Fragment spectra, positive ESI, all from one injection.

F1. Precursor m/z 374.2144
* mz:81.0697 int:8 C6H9+
* mz:85.1037 int:11
* mz:109.0627 int:9
* mz:109.1022 int:10
* mz:121.1055 int:26
* mz:133.0488 int:9 C5H9O4+
* mz:135.1123 int:18
* mz:136.0781 int:8
* mz:136.1257 int:10
* mz:140.9807 int:10
* mz:161.1317 int:30 C12H17+
* mz:171.1041 int:8
* mz:175.1475 int:9 C13H19+
* mz:177.1280 int:40 C12H17O+
* mz:189.1318 int:9
* mz:193.1654 int:9
* mz:197.1537 int:21 C12H21O2+
* mz:221.1464 int:9
* mz:237.1490 int:100 C14H21O3+
* mz:238.1545 int:9
* mz:239.1307 int:9
* mz:239.1573 int:13
* mz:240.1302 int:8
* mz:247.9314 int:8
* mz:248.9292 int:8
* mz:256.1413 int:8
* mz:271.1628 int:8
* mz:275.0876 int:10
* mz:285.1311 int:9 C14H21O6+ loss of C4H11NO
* mz:297.1562 int:8
* mz:299.1842 int:42 C16H27O5+ loss of C2H5NO2
* mz:301.1784 int:10
* mz:319.9910 int:10
* mz:332.1651 int:10
* mz:338.9985 int:8
* mz:355.1810 int:11
ID: Tentative composition C18H32NO7+. This scan alone may not settle the call. tR 281 s.

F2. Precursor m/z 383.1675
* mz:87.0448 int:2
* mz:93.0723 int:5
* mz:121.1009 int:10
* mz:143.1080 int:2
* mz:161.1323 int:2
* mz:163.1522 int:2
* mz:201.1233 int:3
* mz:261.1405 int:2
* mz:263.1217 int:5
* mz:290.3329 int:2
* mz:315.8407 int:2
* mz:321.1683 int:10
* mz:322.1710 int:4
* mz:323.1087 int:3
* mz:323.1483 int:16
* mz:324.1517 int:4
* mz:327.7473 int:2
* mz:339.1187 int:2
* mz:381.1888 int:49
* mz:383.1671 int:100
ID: C17H28NaO8+; most likely C17H28O8 as [M+Na]+. No structure assigned. tR 282 s.

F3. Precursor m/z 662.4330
* mz:87.0466 int:14
* mz:89.0551 int:7
* mz:133.0859 int:15
* mz:143.1070 int:100 C8H15O2+
* mz:146.1004 int:8
* mz:155.0912 int:7
* mz:166.0906 int:8
* mz:178.1242 int:8
* mz:198.1018 int:7
* mz:215.0759 int:6 C6H15O8+
* mz:215.1786 int:6 C16H23+
* mz:243.1567 int:6
* mz:271.1486 int:6 C21H19+
* mz:298.6817 int:7
* mz:325.1414 int:7 C20H21O4+
* mz:331.8710 int:7
* mz:347.1800 int:6
* mz:362.1718 int:7
* mz:408.9689 int:9
* mz:412.2545 int:7 C18H38NO9+
* mz:423.1524 int:8
* mz:505.0431 int:8
* mz:559.0369 int:6
* mz:587.3004 int:7
* mz:610.1989 int:6
* mz:614.8672 int:7
* mz:619.9778 int:6
* mz:630.6996 int:7
* mz:645.4119 int:25
* mz:648.4377 int:6
* mz:649.3902 int:6
* mz:658.8525 int:6
* mz:659.1835 int:9
* mz:660.4016 int:9
* mz:660.8832 int:17
* mz:662.4313 int:63 C30H64NO14+ (precursor)
ID: The ion is C30H64NO14+. This scan alone may not settle the call. tR 268 s.

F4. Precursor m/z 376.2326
* mz:79.0554 int:7
* mz:85.0645 int:7 C5H9O+
* mz:93.0686 int:18
* mz:105.0726 int:8
* mz:109.1019 int:7 C8H13+
* mz:119.0831 int:7
* mz:121.1009 int:39 C9H13+
* mz:122.1056 int:18
* mz:123.0824 int:12
* mz:125.0983 int:8
* mz:133.1055 int:20
* mz:134.1111 int:7
* mz:135.1066 int:7
* mz:137.1363 int:8
* mz:161.1335 int:64
* mz:162.1362 int:13
* mz:169.0859 int:11 C9H13O3+
* mz:179.1409 int:30
* mz:199.1280 int:7
* mz:206.9736 int:7
* mz:208.0979 int:6
* mz:212.9196 int:6
* mz:238.1508 int:9
* mz:239.1638 int:100 C14H23O3+
* mz:240.1632 int:9
* mz:241.1371 int:9
* mz:242.2426 int:6
* mz:274.2006 int:7 C14H28NO4+
* mz:297.1618 int:6
* mz:298.1717 int:8
* mz:299.1863 int:54 C16H27O5+ loss of C2H7NO2
* mz:301.1670 int:20
* mz:331.2141 int:6
* mz:345.8802 int:9
* mz:346.0658 int:7
* mz:361.1198 int:7
ID: C18H34NO7+; most likely C18H30O7 as [M+NH4]+. No structure assigned. This scan alone may not settle the call. tR 283 s.

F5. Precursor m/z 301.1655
* mz:79.0548 int:23 C6H7+
* mz:83.0474 int:8
* mz:93.0681 int:27
* mz:94.0734 int:4
* mz:107.0848 int:7 C8H11+
* mz:119.0862 int:9 C9H11+
* mz:121.1004 int:100 C9H13+
* mz:122.1085 int:19
* mz:123.0781 int:6
* mz:125.0976 int:10
* mz:135.1151 int:6
* mz:139.1160 int:5
* mz:161.1335 int:13
* mz:162.1374 int:7
* mz:176.1074 int:9
* mz:179.1454 int:28
* mz:180.1550 int:10
* mz:181.1247 int:7
* mz:188.9760 int:7
* mz:211.1487 int:6
* mz:215.1328 int:7
* mz:221.1510 int:7
* mz:224.0389 int:5
* mz:237.0978 int:5
* mz:239.1497 int:8
* mz:240.1602 int:6
* mz:266.8481 int:5
* mz:274.8935 int:6
* mz:278.0782 int:5
* mz:299.1490 int:5
ID: The ion is C15H25O6+. This scan alone may not settle the call. tR 282 s.

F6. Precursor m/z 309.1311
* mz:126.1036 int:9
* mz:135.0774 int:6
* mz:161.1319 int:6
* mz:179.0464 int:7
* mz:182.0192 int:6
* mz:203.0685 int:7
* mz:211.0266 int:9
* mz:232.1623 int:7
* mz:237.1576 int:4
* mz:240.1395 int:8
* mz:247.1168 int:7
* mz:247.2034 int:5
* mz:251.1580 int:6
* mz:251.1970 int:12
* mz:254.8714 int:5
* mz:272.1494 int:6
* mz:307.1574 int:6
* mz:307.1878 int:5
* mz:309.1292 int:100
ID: Tentative composition C14H22NaO6+. This scan alone may not settle the call. tR 277 s.

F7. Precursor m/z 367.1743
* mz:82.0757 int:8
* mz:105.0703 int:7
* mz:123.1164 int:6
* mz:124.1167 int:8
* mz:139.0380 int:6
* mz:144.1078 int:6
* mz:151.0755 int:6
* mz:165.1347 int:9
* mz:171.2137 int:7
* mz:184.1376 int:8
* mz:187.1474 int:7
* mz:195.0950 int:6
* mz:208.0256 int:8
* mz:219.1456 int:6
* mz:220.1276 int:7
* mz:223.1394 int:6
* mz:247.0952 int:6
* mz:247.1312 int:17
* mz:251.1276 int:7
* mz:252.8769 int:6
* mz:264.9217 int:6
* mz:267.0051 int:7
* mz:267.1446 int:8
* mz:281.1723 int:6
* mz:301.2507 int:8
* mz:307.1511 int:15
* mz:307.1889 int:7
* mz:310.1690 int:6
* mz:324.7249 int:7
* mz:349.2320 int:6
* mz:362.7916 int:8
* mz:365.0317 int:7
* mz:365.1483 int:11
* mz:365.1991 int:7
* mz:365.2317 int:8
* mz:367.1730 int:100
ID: Tentative composition C17H28NaO7+. This scan alone may not settle the call. tR 270 s.

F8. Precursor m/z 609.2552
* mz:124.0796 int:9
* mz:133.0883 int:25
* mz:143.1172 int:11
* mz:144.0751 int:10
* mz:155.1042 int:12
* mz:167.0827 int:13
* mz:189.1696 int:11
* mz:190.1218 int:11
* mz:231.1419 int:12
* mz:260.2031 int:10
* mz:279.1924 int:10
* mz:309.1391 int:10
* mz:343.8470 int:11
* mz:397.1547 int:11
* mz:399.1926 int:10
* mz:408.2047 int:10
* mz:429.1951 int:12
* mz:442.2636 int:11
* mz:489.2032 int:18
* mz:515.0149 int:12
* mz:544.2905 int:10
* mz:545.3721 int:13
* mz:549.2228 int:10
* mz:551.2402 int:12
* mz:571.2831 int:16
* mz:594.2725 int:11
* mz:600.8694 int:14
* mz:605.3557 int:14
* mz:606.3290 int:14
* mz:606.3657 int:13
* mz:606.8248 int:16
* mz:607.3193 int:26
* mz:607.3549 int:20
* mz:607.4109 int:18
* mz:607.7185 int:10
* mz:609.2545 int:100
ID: Tentative composition C28H42NaO13+. This scan alone may not settle the call. Much of the strong signal is not assigned to this ion. tR 284 s.

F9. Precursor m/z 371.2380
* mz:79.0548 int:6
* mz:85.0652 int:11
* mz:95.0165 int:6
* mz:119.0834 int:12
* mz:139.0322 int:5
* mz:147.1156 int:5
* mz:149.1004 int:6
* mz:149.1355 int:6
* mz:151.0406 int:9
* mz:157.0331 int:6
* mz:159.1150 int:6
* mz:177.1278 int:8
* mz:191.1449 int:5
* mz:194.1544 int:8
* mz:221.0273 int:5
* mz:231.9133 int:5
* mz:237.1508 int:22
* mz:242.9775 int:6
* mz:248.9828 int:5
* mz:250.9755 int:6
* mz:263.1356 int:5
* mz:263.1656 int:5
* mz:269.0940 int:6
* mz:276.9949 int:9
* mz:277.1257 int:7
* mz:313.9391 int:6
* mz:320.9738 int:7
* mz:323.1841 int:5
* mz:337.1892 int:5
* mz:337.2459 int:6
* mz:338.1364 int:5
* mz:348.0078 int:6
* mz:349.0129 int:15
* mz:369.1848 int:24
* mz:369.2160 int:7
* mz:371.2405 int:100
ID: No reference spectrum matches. No formula scored well. By mass alone: 85.0652 C5H9O+, 79.0548 C6H7+. tR 279 s.

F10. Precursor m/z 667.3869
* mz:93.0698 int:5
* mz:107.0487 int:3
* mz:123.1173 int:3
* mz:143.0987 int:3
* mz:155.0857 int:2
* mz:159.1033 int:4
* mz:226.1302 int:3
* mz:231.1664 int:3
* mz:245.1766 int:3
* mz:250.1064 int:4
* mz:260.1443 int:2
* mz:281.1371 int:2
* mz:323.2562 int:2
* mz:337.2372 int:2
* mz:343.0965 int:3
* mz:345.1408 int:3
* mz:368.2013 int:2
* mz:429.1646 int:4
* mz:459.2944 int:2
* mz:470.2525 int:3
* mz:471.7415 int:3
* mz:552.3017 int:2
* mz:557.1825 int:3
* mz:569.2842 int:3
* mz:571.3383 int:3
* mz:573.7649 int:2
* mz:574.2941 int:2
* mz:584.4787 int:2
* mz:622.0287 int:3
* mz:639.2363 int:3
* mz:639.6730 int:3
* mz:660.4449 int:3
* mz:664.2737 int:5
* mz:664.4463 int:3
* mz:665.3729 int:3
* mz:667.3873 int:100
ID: Tentative composition C30H60NaO14+. This ion alone may not settle the call. tR 268 s.

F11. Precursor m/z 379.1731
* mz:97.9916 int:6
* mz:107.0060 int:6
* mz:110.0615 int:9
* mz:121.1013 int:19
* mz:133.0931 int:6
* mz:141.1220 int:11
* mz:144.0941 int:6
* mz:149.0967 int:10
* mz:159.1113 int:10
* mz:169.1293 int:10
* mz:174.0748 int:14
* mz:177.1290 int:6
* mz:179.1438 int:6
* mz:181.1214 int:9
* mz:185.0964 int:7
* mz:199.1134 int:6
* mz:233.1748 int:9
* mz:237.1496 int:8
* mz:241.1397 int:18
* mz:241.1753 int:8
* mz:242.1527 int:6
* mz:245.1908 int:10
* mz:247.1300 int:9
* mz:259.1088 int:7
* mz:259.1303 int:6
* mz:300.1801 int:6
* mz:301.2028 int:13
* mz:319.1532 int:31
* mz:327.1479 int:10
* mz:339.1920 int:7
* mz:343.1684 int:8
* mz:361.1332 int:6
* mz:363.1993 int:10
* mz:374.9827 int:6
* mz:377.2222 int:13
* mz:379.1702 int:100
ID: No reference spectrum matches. No formula scored well. Precursor loses C5H8O4 to 247.1300. By mass alone: 149.0967 C10H13O+, 121.1013 C9H13+. tR 275 s.

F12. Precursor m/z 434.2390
* mz:90.9763 int:8
* mz:93.0732 int:8
* mz:95.0475 int:10
* mz:95.0858 int:7 C7H11+
* mz:107.0856 int:9 C8H11+
* mz:119.0879 int:20
* mz:121.0688 int:10
* mz:131.0465 int:9
* mz:134.1060 int:11
* mz:135.1160 int:16 C10H15+
* mz:136.0729 int:11
* mz:144.0443 int:8
* mz:149.0924 int:8
* mz:159.1193 int:12
* mz:171.0357 int:11
* mz:173.1334 int:10
* mz:175.0030 int:10
* mz:177.1271 int:43 C12H17O+
* mz:178.1339 int:24 C12H18O+•
* mz:200.1418 int:10 C14H18N+
* mz:225.1886 int:11
* mz:226.8134 int:7
* mz:237.1490 int:34 C14H21O3+
* mz:297.1724 int:100 C19H23NO2+•
* mz:298.1790 int:12 C19H24NO2+
* mz:315.1535 int:8
* mz:317.1042 int:7
* mz:341.1955 int:14 C18H29O6+ loss of C2H7NO3
* mz:352.1950 int:13 C15H30NO8+ loss of C5H6O
* mz:375.2571 int:8
* mz:393.8234 int:12
* mz:409.9802 int:9
* mz:411.1122 int:9
* mz:431.7393 int:9
* mz:432.2490 int:9
* mz:434.2421 int:9 C20H36NO9+ (precursor)
ID: Tentative composition C20H36NO9+. This scan alone may not settle the call. tR 278 s.

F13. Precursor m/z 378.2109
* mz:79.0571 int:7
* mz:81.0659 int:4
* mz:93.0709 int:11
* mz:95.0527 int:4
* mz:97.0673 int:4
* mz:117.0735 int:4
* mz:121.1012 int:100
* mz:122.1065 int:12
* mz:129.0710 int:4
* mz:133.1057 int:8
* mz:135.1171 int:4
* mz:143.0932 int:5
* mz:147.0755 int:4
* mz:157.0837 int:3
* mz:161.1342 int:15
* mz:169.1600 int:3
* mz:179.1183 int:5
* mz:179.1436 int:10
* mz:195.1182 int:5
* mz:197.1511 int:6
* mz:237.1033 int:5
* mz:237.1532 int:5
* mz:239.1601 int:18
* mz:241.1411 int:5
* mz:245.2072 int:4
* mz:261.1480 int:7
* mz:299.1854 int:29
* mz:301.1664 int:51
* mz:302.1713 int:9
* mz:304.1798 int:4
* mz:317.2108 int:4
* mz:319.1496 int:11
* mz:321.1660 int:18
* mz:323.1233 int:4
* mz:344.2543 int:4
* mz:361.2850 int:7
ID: Tentative composition C17H32NO8+. This scan alone may not settle the call. tR 282 s.

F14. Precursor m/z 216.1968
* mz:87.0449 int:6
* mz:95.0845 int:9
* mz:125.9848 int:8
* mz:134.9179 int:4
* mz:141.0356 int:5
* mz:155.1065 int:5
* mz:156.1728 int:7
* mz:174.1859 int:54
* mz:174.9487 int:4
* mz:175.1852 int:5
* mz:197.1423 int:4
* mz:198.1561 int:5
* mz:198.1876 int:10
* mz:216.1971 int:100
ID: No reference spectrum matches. Ranked ion formulas (unconfirmed): C12H26NO2+, score 0.66. If C12H26NO2+: assigned ions: 174.1859 C10H24NO+, 95.0845 C7H11+, 87.0449 C4H7O2+. Precursor loses C2H2O to 174.1859. tR 272 s.

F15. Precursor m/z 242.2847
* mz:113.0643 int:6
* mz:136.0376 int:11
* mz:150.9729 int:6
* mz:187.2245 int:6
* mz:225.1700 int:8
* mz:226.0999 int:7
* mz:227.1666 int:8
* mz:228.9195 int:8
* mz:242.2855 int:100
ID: Tentative composition C16H36N+. tR 284 s.

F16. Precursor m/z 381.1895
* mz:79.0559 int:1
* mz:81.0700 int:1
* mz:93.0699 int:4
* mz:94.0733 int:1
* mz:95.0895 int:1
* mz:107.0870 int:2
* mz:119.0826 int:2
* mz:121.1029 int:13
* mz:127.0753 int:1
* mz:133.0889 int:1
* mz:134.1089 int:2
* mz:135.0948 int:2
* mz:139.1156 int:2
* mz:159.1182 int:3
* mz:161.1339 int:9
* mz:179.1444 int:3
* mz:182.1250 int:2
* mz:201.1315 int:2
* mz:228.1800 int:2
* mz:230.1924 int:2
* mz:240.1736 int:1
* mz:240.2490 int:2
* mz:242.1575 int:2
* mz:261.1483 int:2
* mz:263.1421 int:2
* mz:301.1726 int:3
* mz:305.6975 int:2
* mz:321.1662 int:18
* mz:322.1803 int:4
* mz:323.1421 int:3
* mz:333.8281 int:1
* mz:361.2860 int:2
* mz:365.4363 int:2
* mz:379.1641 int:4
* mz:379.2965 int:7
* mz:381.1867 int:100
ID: The ion is C18H30NaO7+. This scan alone may not settle the call. tR 283 s.

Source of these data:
Sample origin: Homo sapiens
MS platform: maXis
Study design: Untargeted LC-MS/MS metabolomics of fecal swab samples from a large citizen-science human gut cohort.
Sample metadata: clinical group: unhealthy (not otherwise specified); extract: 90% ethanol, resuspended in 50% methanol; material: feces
Data set: AmericanGut3K dataset
